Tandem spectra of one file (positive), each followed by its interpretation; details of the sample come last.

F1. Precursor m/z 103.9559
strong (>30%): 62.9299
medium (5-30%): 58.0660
Reads as inorganic or metal-containing ion. This scan alone may not settle the call. (p = 0.74). tR 8.9 min.

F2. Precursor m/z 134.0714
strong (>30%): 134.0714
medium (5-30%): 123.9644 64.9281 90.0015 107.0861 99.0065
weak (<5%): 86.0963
Ion formula probably C7H8N3+. tR 8.9 min.

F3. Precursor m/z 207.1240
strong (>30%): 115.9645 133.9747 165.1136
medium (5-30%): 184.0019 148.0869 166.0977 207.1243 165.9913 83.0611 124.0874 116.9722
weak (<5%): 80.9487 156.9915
Composition C10H15N4O+; not identified further. Another ion of the same compound would help confirm this. Much of the strong signal is not assigned to this ion. tR 8.9 min.

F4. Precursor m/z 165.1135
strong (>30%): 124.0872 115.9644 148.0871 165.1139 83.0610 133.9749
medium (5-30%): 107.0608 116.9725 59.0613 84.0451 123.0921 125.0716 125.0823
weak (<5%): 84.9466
Ion formula probably C8H13N4+. (p = 0.88). tR 9.0 min.
Peak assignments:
165.1139 C8H13N4+ precursor
148.0871 C8H10N3+ (loss of NH3)
125.0823 C5H9N4+ (loss of C3H4)
124.0872 C6H10N3+ (loss of C2H3N)
123.0921 C7H11N2+ (loss of CH2N2)
107.0608 C6H7N2+ (loss of C2H6N2)
83.0610 C4H7N2+ (loss of C4H6N2)
59.0613 C2H7N2+

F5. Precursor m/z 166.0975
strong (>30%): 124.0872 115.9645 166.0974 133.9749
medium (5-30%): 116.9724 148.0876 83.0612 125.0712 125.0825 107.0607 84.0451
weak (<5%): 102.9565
Likely formula C8H11N3O ([M+H]+, ion C8H12N3O+). This scan alone may not settle the call. (p = 0.88). tR 9.1 min.
Peak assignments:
166.0974 C8H12N3O+ precursor
148.0876 C8H10N3+ (loss of H2O)
125.0712 C6H9N2O+ (loss of C2H3N)
124.0872 C6H10N3+ (loss of C2H2O)
107.0607 C6H7N2+ (loss of C2H5NO)
84.0451 C4H6NO+ (loss of C4H6N2)
83.0612 C4H7N2+ (loss of C4H5NO)

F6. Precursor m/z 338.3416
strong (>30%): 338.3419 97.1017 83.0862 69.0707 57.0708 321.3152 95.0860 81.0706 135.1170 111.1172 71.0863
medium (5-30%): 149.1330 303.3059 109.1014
Tentatively the lipid FA 22:1 amide (C22H43NO, [M+H]+). (p = 0.58). tR 9.1 min.
Peak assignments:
338.3419 C22H44NO+ precursor
321.3152 C22H41O+ (loss of NH3)
303.3059 C22H39+ (loss of H2O + NH3)
149.1330 C11H17+
135.1170 C10H15+
111.1172 C8H15+
109.1014 C8H13+
97.1017 C7H13+
95.0860 C7H11+
83.0862 C6H11+
81.0706 C6H9+
71.0863 C5H11+
69.0707 C5H9+
57.0708 C4H9+

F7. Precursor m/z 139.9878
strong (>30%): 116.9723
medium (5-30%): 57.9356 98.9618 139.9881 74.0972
Likely nickel adduct ion: NiC4H6N2+. (p = 0.60). tR 9.2 min.

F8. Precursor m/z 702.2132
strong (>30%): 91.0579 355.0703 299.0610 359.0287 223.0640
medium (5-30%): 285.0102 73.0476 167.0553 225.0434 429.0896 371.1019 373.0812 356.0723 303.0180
Reads as siloxane background ion. (p = 0.95). tR 9.2 min.

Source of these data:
Source: Rattus norvegicus
MS platform: Q Exactive
Preparation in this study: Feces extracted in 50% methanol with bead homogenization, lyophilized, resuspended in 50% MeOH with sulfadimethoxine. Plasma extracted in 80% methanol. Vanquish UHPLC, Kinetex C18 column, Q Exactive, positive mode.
Extract: methanol-water methanol-water (1:1)
Time: time point 2
Treatment: prebiotic diet (GOS and polydextrose)
Latitude and longitude as deposited: 42.06 N, 87.67 W
Method: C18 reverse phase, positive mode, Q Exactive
Strain: Sprague Dawley
Material: feces
Dataset: ONR Primary - Stool and Plasma
Accession: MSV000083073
